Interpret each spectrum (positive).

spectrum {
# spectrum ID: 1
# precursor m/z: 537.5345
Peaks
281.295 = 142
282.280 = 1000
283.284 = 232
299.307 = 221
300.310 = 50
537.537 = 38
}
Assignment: Tentatively N-[2-(hexadecanoylamino)ethyl]hexadecanamide, CCCCCCCCCCCCCCCC(=O)NCCNC(=O)CCCCCCCCCCCCCCC or a related isomer (C34H68N2O2, [M+H]+). Class: Fatty Acyls. Estimated probability 0.68. Retention 11.7 min.
Annotated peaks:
- 537.537: precursor
- 299.307: C18H39N2O+
- 282.280: C18H36NO+
- 281.295: C18H37N2+
Ranked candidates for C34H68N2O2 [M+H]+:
- N-[2-(hexadecanoylamino)ethyl]hexadecanamide, CCCCCCCCCCCCCCCC(=O)NCCNC(=O)CCCCCCCCCCCCCCC: 0.68
- other: 0.32

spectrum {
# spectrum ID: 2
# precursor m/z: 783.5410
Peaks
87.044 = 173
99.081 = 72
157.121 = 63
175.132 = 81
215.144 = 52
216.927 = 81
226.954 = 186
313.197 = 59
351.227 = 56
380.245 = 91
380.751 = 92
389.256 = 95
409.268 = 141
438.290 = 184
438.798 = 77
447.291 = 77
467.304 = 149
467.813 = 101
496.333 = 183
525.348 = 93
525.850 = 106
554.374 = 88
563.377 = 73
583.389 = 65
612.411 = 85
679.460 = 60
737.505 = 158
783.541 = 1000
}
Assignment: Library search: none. Formula: undetermined. Low-mass fragments fit 99.081 C6H11O+, 87.044 C4H7O2+. Retention 11.0 min.

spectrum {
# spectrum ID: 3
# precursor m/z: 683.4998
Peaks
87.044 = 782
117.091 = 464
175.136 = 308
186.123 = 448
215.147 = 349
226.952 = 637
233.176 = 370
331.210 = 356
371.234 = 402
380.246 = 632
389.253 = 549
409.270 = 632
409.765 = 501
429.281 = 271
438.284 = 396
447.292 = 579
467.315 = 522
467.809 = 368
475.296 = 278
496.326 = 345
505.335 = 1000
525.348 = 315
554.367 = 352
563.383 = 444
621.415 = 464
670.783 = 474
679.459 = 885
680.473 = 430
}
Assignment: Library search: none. Formula: undetermined. Low-mass fragments fit 87.044 C4H7O2+. Retention 11.9 min.

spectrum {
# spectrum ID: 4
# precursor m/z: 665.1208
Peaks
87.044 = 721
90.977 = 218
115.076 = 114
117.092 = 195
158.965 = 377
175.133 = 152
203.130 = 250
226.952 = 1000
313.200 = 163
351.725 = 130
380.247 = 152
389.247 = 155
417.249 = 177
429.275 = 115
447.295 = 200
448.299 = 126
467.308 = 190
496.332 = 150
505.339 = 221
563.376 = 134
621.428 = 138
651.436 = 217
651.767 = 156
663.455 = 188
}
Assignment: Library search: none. Formula: undetermined. Low-mass fragments fit 115.076 C6H11O2+, 87.044 C4H7O2+. Retention 11.5 min.

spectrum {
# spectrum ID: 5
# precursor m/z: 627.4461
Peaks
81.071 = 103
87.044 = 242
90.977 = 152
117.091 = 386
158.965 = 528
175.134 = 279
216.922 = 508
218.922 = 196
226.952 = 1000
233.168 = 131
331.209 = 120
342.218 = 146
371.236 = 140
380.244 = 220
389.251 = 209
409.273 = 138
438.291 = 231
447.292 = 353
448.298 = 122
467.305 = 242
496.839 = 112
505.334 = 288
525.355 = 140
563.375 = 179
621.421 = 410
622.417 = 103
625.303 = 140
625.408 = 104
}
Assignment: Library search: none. Formula: undetermined. Low-mass fragments fit 87.044 C4H7O2+, 81.071 C6H9+. Retention 11.0 min.

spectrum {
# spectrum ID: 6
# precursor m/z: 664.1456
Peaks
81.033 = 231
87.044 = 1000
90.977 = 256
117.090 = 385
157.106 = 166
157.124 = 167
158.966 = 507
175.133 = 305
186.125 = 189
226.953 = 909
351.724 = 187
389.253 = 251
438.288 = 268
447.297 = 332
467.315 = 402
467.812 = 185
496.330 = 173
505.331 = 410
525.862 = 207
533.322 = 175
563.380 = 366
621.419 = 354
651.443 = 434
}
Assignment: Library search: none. Formula: undetermined. Low-mass fragments fit 157.124 C9H17O2+, 87.044 C4H7O2+. Retention 11.5 min.

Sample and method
Species: Mus musculus
Instrument: maXis
Preparation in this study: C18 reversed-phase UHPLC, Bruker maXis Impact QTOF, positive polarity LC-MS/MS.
Study design: Untargeted LC-MS/MS metabolomics of mouse samples from a study of type I and type II natural killer T cells in non-alcoholic steatohepatitis.
Sample: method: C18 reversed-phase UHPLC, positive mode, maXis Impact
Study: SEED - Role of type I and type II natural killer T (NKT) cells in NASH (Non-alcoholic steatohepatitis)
